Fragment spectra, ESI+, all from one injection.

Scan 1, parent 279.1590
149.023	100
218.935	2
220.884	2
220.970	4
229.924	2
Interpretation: Ion C16H23O4+, likely [M+H]+ of C16H22O4; structure open. Likely class: Benzene and substituted derivatives. (p = 0.91). Eluted at 91 s.
Ranked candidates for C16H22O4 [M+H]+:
- Dibutyl phthalate, CCCCOC(=O)c1ccccc1C(=O)OCCCC 0.30
- Diisobutyl phthalate, CC(C)COC(=O)c1ccccc1C(=O)OCC(C)C 0.08
- MEHP, CCCCC(CC)COC(=O)c1ccccc1C(=O)O 0.05
- Octyl hydrogen phthalate, CCCCCCCCOC(=O)c1ccccc1C(=O)O 0.05
- not listed 0.52

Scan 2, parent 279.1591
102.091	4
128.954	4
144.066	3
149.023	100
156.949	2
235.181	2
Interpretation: Ion formula probably C16H23O4+. Likely class: Benzene and substituted derivatives. A better scan would help confirm this. (p = 0.87). Eluted at 166 s.
Ranked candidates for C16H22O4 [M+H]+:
- Dibutyl phthalate, CCCCOC(=O)c1ccccc1C(=O)OCCCC 0.22
- Octyl hydrogen phthalate, CCCCCCCCOC(=O)c1ccccc1C(=O)O 0.04
- Diisobutyl phthalate, CC(C)COC(=O)c1ccccc1C(=O)OCC(C)C 0.03
- not listed 0.71

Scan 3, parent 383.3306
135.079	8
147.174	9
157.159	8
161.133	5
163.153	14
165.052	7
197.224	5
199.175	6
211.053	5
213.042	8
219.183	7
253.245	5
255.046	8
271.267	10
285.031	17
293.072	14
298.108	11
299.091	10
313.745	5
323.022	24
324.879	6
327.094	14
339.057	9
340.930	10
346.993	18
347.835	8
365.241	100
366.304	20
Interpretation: Mass differences fit NH3 to 366.304. Low-mass fragments fit 161.133 C12H17+, 157.159 C10H21O+. Eluted at 115 s.

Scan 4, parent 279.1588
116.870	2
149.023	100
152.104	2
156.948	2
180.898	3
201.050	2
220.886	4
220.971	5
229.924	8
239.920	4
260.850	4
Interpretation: Ion C16H23O4+, likely [M+H]+ of C16H22O4; structure open. Likely class: Benzene and substituted derivatives. A better scan would help confirm this. (p = 0.81). Eluted at 27 s.
Ranked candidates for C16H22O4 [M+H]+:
- Dibutyl phthalate, CCCCOC(=O)c1ccccc1C(=O)OCCCC 0.30
- MEHP, CCCCC(CC)COC(=O)c1ccccc1C(=O)O 0.09
- Diisobutyl phthalate, CC(C)COC(=O)c1ccccc1C(=O)OCC(C)C 0.08
- Octyl hydrogen phthalate, CCCCCCCCOC(=O)c1ccccc1C(=O)O 0.05
- not listed 0.48

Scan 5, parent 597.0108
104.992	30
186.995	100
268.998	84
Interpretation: Reads as salt cluster ion (C14H21O14Na8+). (p = 0.94). Eluted at 160 s.

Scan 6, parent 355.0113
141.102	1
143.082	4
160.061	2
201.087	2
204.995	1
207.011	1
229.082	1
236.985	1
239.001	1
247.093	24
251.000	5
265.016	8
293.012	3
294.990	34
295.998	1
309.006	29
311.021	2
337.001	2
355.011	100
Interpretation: Mass differences fit CH2O2 to 309.006, C2H4O2 to 294.990. Low-mass fragments fit 143.082 C6H11N2O2+. Eluted at 123 s.

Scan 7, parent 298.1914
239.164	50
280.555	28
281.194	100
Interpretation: Ion formula probably C18H24N3O+. A better scan would help confirm this. Much of the strong signal is not assigned to this ion. Eluted at 165 s.

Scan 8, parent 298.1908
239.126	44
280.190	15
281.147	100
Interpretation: Composition C18H24N3O+; not identified further. A better scan would help confirm this. Much of the strong signal is not assigned to this ion. Eluted at 175 s.

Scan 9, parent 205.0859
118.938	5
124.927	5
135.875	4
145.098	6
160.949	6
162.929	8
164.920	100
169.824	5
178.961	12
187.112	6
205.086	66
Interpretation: Ion formula probably C12H13O3+. A better scan would help confirm this. Eluted at 17 s.

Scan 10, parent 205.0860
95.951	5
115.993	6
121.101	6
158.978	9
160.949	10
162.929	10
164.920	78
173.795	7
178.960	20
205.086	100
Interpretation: Ion formula probably C12H13O3+. A better scan would help confirm this. Eluted at 69 s.

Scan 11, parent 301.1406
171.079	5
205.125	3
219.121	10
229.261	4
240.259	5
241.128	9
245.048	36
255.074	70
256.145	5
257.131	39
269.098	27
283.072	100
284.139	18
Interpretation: Composition C16H22NaO4+; not identified further. This ion alone may not settle the call. Eluted at 149 s.

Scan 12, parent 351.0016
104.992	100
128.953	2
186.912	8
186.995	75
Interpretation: Reads as salt cluster ion (C8H12O8Na5+). (p = 0.97). Eluted at 154 s.

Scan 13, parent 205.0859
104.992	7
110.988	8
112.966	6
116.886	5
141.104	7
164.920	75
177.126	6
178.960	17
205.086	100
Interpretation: Ion formula probably C12H13O3+. A better scan would help confirm this. Eluted at 118 s.

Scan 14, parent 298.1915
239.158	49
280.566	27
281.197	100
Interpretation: Composition C18H24N3O+; not identified further. A better scan would help confirm this. Much of the strong signal is not assigned to this ion. Eluted at 156 s.

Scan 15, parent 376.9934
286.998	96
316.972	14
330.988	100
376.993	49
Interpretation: Mass differences fit CH2O2 to 330.988, C2H4O2 to 316.972. Candidate ion formulas, none certain: C13H11Cl2N2O7+ 0.47; C14H10NaO9S+ 0.08. Eluted at 126 s.

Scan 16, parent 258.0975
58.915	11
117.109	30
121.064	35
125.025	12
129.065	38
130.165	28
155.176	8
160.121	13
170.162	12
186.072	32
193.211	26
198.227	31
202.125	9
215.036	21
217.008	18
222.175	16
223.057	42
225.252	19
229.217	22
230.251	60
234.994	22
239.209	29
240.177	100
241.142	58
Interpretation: Mass differences fit H3PO4 to 160.121. Eluted at 33 s.

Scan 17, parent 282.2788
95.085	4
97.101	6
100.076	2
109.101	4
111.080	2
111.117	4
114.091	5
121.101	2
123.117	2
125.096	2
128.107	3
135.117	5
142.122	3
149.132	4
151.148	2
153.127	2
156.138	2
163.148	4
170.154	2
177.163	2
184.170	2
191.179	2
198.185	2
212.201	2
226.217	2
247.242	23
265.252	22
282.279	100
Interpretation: Mass differences fit NH3 to 265.252, H2O + NH3 to 247.242. Main product ions: 265.252 C18H33O+, 247.242 C18H31+, 149.132 C11H17+, 135.117 C10H15+, 114.091 C6H12NO+, 97.101 C7H13+. Tentatively the lipid FA 18:1 amide (C18H35NO, [M+H]+). (p = 0.56). Eluted at 102 s.

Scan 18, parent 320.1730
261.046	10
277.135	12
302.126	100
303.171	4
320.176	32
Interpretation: Composition C18H23N3NaO+; not identified further. This ion alone may not settle the call. Much of the strong signal is not assigned to this ion. Eluted at 159 s.

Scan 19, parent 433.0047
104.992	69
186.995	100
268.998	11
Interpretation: Reads as salt cluster ion (C10H15O10Na6+). (p = 0.87). Eluted at 156 s.

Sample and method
Organism: Homo sapiens
Method: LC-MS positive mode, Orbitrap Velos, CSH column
Extract: modified Folch chloroform/methanol
Material: plasma
Dataset: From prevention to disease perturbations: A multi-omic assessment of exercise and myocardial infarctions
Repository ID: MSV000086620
